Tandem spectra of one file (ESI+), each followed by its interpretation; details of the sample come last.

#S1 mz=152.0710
**+++ (above 25% of base peak)** 152.071 [precursor] 135.081 135.045 [C8H7O2+ loss of NH3] 125.071 111.045 [C6H7O2+ loss of C2H3N] 108.045 [C6H6NO+ loss of C2H4O] 107.086 93.071 [C7H9+ loss of CHNO2] 81.071 [C6H9+ loss of C2HNO2] 79.055 [C6H7+ loss of C2H3NO2] 67.055 [C5H7+ loss of C3H3NO2]
**++ (5-25%)** 135.117 135.092 135.056 134.061 [C8H8NO+ loss of H2O] 126.056 [C6H8NO2+ loss of C2H2] 111.081 109.102 91.055 [C7H7+ loss of CH3NO2] 83.050 [C5H7O+ loss of C3H3NO] 73.066 71.050 [C4H7O+ loss of C4H3NO]
Identity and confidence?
Ion formula C8H10NO2+; adduct and structure open. It comes off at 5.9 min.

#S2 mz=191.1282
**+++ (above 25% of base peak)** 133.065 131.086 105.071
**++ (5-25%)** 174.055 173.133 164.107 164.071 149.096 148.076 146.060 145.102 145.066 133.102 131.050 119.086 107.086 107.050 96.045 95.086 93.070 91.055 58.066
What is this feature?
Ion formula probably C9H19O4+. This ion alone may not settle the call. Much of the strong signal is not assigned to this ion. It comes off at 5.9 min.

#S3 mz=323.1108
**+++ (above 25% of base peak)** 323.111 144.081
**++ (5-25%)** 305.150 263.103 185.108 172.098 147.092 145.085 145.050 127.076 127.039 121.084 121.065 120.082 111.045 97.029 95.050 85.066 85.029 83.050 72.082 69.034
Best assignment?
Ion formula C14H20NaO7+; adduct and structure open. This ion alone may not settle the call. It comes off at 6.0 min.

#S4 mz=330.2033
**+++ (above 25% of base peak)** 330.203 [precursor] 229.155 [C11H21N2O3+] 173.045 [C7H9O5+] 98.985 70.066 [C4H8N+]
**++ (5-25%)** 199.108 [C9H15N2O3+] 171.113 [C8H15N2O2+] 127.040 [C6H7O3+] 74.061 [C3H8NO+]
**+ (below 5%)** 230.158 176.990 153.103 132.102 127.087 107.050 99.045 86.097 [C5H12N+] 85.029 84.081 81.034 71.069 69.034 [C4H5O+]
What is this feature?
Tentatively Ile-Pro-Thr, CCC(C)C(N)C(=O)N1CCCC1C(=O)NC(C(=O)O)C(C)O or a related isomer (C15H27N3O5, [M+H]+). It comes off at 6.0 min.

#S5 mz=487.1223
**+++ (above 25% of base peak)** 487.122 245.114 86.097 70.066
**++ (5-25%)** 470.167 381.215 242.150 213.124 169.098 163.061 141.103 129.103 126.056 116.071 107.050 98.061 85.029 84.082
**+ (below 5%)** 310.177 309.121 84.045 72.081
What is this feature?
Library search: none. Formula: undetermined. By mass alone: 169.098 C8H13N2O2+, 141.103 C7H13N2O+, 129.103 C6H13N2O+, 126.056 C6H8NO2+, 116.071 C5H10NO2+, 107.050 C7H7O+, 98.061 C5H8NO+, 86.097 C5H12N+, 85.029 C4H5O2+, 84.082 C5H10N+, 84.045 C4H6NO+, 72.081 C4H10N+. Possible markers: 86.097 (leucine or isoleucine immonium), 84.082 (lysine or pipecolate immonium). It comes off at 6.0 min.

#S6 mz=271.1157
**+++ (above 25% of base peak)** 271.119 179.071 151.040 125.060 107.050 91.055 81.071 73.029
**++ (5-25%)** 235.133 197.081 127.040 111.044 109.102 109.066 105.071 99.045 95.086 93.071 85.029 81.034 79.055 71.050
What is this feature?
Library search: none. Formula: undetermined. By mass alone: 109.102 C8H13+, 109.066 C7H9O+, 107.050 C7H7O+, 105.071 C8H9+, 99.045 C5H7O2+, 95.086 C7H11+, 93.071 C7H9+, 91.055 C7H7+, 85.029 C4H5O2+, 81.071 C6H9+, 81.034 C5H5O+, 79.055 C6H7+, 71.050 C4H7O+. Possible markers: 91.055 (benzyl or tropylium). It comes off at 6.0 min.

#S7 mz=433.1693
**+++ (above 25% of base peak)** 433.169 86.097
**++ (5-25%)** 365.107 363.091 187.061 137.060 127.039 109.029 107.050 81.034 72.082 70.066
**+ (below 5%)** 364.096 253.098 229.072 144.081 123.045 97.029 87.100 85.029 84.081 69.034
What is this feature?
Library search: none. Formula: undetermined. By mass alone: 144.081 C10H10N+, 127.039 C6H7O3+, 123.045 C7H7O2+, 109.029 C6H5O2+, 107.050 C7H7O+, 97.029 C5H5O2+, 86.097 C5H12N+, 85.029 C4H5O2+, 84.081 C5H10N+, 81.034 C5H5O+, 70.066 C4H8N+. Possible markers: 86.097 (leucine or isoleucine immonium), 70.066 (proline immonium). It comes off at 6.0 min.

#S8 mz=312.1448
**+++ (above 25% of base peak)** 116.071 [C5H10NO2+] 98.061 [C5H8NO+] 85.029 [C4H5O2+]
**++ (5-25%)** 312.145 [precursor] 205.071 [C8H13O6+] 151.040 [C8H7O3+] 145.050 [C6H9O4+] 133.086 [C6H13O3+] 127.040 [C6H7O3+] 117.074 109.029 [C6H5O2+] 99.045 [C5H7O2+] 97.029 [C5H5O2+] 87.045 [C4H7O2+] 81.034 [C5H5O+] 70.066 [C4H8N+] 69.034 [C4H5O+]
**+ (below 5%)** 251.116 107.050 [C7H7O+] 99.064 87.081 [C5H11O+] 69.071
Which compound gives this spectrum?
C15H22NO6+; most likely C15H21NO6 as [M+H]+. No structure assigned. It comes off at 6.0 min.

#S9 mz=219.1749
**+++ (above 25% of base peak)** 219.175 [precursor] 192.066
**++ (5-25%)** 205.160 [C14H21O+ loss of CH2] 203.144 [C14H19O+ loss of CH4] 202.084 201.164 [C15H21+ loss of H2O] 192.102 178.086 174.092 160.076 159.117 [C12H15+ loss of C3H8O] 146.060 145.102 [C11H13+ loss of C4H10O] 133.102 [C10H13+ loss of C5H10O] 131.086 [C10H11+ loss of C5H12O] 121.101 [C9H13+ loss of C6H10O] 119.086 [C9H11+] 117.071 [C9H9+] 109.102 [C8H13+] 107.086 [C8H11+] 105.071 [C8H9+] 95.086 [C7H11+]
What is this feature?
Ion formula C15H23O+; adduct and structure open. It comes off at 6.0 min.

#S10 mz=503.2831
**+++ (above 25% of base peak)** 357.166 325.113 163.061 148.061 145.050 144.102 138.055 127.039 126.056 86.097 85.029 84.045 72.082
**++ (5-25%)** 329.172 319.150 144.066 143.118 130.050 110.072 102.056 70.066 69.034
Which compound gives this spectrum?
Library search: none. Formula: undetermined. By mass alone: 148.061 C5H10NO4+, 144.102 C7H14NO2+, 144.066 C6H10NO3+, 138.055 C7H8NO2+, 130.050 C5H8NO3+, 127.039 C6H7O3+, 126.056 C6H8NO2+, 110.072 C5H8N3+, 102.056 C4H8NO2+, 86.097 C5H12N+, 85.029 C4H5O2+, 84.045 C4H6NO+, 72.082 C4H10N+, 69.034 C4H5O+. Possible markers: 86.097 (leucine or isoleucine immonium), 84.045 (glutamate or glutamine fragment). It comes off at 6.0 min.

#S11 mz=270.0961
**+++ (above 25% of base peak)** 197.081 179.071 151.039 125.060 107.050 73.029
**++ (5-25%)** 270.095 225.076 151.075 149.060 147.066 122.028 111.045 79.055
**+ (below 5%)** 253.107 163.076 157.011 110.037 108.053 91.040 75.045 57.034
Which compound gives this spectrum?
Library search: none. Formula: undetermined. By mass alone: 151.039 C8H7O3+, 125.060 C7H9O2+, 111.045 C6H7O2+, 107.050 C7H7O+, 79.055 C6H7+, 73.029 C3H5O2+. It comes off at 6.0 min.

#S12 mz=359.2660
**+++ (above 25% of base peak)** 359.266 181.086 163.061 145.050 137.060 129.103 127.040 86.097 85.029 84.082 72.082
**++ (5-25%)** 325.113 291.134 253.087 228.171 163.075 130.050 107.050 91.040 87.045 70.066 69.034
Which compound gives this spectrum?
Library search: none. Formula: undetermined. By mass alone: 145.050 C6H9O4+, 130.050 C5H8NO3+, 129.103 C6H13N2O+, 127.040 C6H7O3+, 107.050 C7H7O+, 91.040 C3H7O3+, 87.045 C4H7O2+, 86.097 C5H12N+, 85.029 C4H5O2+, 84.082 C5H10N+, 72.082 C4H10N+. Possible markers: 86.097 (leucine or isoleucine immonium), 84.082 (lysine or pipecolate immonium). It comes off at 6.0 min.

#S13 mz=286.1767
**+++ (above 25% of base peak)** 155.082 [C7H11N2O2+] 127.087 [C6H11N2O+] 70.066 [C4H8N+]
**++ (5-25%)** 286.179 [precursor] 269.139 251.128 233.117 229.156 [C11H21N2O3+ loss of C2H3NO] 137.060 [C8H9O2+] 123.081 [C8H11O+] 116.071 [C5H10NO2+] 109.065 [C7H9O+] 107.050 [C7H7O+] 105.070 [C8H9+] 95.086 [C7H11+] 95.050 [C6H7O+] 87.045 [C4H7O2+] 86.097 [C5H12N+] 84.082 [C5H10N+] 81.034 [C5H5O+] 72.082 [C4H10N+] 71.050 [C4H7O+]
Identity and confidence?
C13H24N3O4+; most likely C13H23N3O4 as [M+H]+. No structure assigned. It comes off at 6.0 min.
Chance of each structure for C13H23N3O4 [M+H]+: Gly-Pro-Ile, CCC(C)C(NC(=O)C1CCCN1C(=O)CN)C(=O)O (0.19); Gly-Pro-Leu, CC(C)CC(NC(=O)C1CCCN1C(=O)CN)C(=O)O (0.18); Pro-Gly-Ile, CCC(C)C(NC(=O)CNC(=O)C1CCCN1)C(=O)O (0.09); not listed (0.54)

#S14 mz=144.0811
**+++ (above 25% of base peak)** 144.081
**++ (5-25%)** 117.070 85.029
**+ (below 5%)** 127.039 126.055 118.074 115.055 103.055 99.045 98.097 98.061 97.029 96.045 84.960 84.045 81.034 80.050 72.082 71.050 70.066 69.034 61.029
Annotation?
Ion formula probably C10H10N+. This spectrum alone may not be enough to confirm it. It comes off at 6.0 min.

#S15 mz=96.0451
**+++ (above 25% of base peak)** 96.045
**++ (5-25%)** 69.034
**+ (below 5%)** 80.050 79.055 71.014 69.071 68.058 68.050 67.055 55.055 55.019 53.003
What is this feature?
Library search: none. Formula: undetermined. Precursor loses HCN to 69.034, CO to 68.050. It comes off at 6.0 min.

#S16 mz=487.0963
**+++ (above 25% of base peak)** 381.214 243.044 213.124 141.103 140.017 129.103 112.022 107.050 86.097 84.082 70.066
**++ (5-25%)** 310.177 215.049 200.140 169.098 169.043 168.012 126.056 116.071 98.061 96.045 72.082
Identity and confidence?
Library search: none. Tentative formulas, best first: C26H19N2O6S+ (score 0.13, explains 75%). By mass alone: 169.098 C8H13N2O2+, 141.103 C7H13N2O+, 129.103 C6H13N2O+, 126.056 C6H8NO2+, 116.071 C5H10NO2+, 107.050 C7H7O+, 98.061 C5H8NO+, 96.045 C5H6NO+, 86.097 C5H12N+, 84.082 C5H10N+, 72.082 C4H10N+. Possible markers: 86.097 (leucine or isoleucine immonium), 84.082 (lysine or pipecolate immonium). It comes off at 6.0 min.

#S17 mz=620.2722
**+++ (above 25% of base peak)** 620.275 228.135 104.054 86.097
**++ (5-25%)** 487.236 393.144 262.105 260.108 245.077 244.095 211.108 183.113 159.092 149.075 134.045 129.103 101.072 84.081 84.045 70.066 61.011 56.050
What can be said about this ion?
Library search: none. Formula: undetermined. By mass alone: 101.072 C4H9N2O+, 86.097 C5H12N+, 84.081 C5H10N+, 84.045 C4H6NO+, 70.066 C4H8N+, 56.050 C3H6N+. Possible markers: 86.097 (leucine or isoleucine immonium), 84.045 (glutamate or glutamine fragment). It comes off at 6.0 min.

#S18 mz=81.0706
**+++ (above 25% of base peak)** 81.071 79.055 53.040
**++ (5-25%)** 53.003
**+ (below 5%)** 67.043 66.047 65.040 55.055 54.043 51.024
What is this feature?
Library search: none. Formula: undetermined. Precursor loses C2H4 to 53.040. By mass alone: 79.055 C6H7+. It comes off at 6.0 min.

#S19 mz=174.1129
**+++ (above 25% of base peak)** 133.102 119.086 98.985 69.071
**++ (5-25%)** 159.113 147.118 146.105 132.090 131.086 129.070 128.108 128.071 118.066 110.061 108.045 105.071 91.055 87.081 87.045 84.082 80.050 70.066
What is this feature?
C8H16NO3+; most likely C8H15NO3 as [M+H]+. No structure assigned. It comes off at 6.1 min.

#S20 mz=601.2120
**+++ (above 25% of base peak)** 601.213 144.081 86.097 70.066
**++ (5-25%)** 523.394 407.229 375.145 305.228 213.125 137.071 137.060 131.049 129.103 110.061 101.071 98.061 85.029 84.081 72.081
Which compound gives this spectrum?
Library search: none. Formula: undetermined. By mass alone: 144.081 C10H10N+, 137.071 C7H9N2O+, 137.060 C8H9O2+, 131.049 C9H7O+, 129.103 C6H13N2O+, 101.071 C4H9N2O+, 98.061 C5H8NO+, 86.097 C5H12N+, 84.081 C5H10N+, 72.081 C4H10N+. Possible markers: 86.097 (leucine or isoleucine immonium), 84.081 (lysine or pipecolate immonium). It comes off at 6.1 min.

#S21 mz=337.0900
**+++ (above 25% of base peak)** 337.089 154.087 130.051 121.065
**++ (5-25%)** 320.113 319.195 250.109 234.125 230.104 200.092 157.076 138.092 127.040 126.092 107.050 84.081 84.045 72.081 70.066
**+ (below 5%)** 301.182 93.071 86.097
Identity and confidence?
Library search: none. Formula: undetermined. By mass alone: 157.076 C10H9N2+, 154.087 C8H12NO2+, 130.051 C5H8NO3+, 127.040 C6H7O3+, 126.092 C7H12NO+, 121.065 C8H9O+, 107.050 C7H7O+, 84.081 C5H10N+, 84.045 C4H6NO+, 72.081 C4H10N+, 70.066 C4H8N+. It comes off at 6.1 min.

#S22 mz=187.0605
**+++ (above 25% of base peak)** 187.061 [precursor] 170.061 142.066 85.029 [C4H5O2+] 81.034 [C5H5O+] 69.034 [C4H5O+]
**++ (5-25%)** 160.076 127.040 [C6H7O3+ loss of C2H4O2] 115.055 109.029 [C6H5O2+ loss of C2H6O3] 99.045 [C5H7O2+ loss of C3H4O3] 97.029 [C5H5O2+ loss of C3H6O3] 83.013 [C4H3O2+]
**+ (below 5%)** 146.061 128.043 88.022 86.033 82.038 71.050 70.038 61.029
What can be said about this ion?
Ion formula C8H11O5+; adduct and structure open. It comes off at 6.1 min.
Chance of each structure: CC(=O)OC1C2OCC(O2)C(O)C1O as [M+H-H2O]+ (0.15); CC(=O)OC1C(O)C2COC(O2)C1O as [M+H-H2O]+ (0.12); CC(=O)OC1C2OCC(O2)C2OC21 as [M+H]+ (0.03); not listed (0.70)

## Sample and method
Source: Cyrtopodium glutiniferum
MS platform: Q Exactive Plus
Preparation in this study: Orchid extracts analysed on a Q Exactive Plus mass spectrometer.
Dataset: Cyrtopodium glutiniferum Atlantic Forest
